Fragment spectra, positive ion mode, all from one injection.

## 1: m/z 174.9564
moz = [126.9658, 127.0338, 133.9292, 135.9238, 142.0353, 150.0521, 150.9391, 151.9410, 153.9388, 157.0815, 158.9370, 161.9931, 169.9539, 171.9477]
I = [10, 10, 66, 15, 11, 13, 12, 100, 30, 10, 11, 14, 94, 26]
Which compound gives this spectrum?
Reads as inorganic or metal-containing ion. Observed at 9.9 min.

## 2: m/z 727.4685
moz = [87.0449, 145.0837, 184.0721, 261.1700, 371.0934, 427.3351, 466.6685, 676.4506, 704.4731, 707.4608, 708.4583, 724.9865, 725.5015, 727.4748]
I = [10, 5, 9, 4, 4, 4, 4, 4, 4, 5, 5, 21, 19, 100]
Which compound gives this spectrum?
Neutral losses: HF to 707.4608. Observed at 10.0 min.

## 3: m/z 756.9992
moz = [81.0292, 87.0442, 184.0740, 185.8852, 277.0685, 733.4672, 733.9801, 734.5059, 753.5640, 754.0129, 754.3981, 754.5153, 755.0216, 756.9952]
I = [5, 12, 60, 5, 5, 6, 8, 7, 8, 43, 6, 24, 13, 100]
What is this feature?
Unknown. Observed at 10.2 min.

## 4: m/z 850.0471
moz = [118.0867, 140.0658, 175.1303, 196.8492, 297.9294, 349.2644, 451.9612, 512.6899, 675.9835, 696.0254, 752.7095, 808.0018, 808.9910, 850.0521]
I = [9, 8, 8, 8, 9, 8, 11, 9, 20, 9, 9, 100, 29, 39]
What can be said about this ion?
Neutral losses: C3H6 to 808.0018. Observed at 10.6 min.

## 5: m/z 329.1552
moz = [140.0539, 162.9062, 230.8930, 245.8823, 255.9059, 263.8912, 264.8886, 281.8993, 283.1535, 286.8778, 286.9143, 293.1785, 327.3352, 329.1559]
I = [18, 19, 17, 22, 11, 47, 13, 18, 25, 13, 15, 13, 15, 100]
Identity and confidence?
Neutral losses: HCl to 293.1785. Observed at 11.8 min.

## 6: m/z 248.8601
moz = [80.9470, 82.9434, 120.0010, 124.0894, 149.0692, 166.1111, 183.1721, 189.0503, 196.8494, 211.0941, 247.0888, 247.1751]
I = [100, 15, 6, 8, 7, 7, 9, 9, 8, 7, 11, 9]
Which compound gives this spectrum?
Reads as inorganic or metal-containing ion. Observed at 12.0 min.

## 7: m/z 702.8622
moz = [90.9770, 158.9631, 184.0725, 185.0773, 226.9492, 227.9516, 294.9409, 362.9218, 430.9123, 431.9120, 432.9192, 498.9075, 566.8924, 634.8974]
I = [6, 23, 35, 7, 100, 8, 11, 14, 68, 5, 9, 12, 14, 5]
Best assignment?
Likely salt cluster ion: C10H6O16F6Na9+. Observed at 14.6 min.

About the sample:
Species: Mus musculus
MS platform: Bruker impact HD (Q-TOF)
Sample: time: embryonic day 17.5
Project: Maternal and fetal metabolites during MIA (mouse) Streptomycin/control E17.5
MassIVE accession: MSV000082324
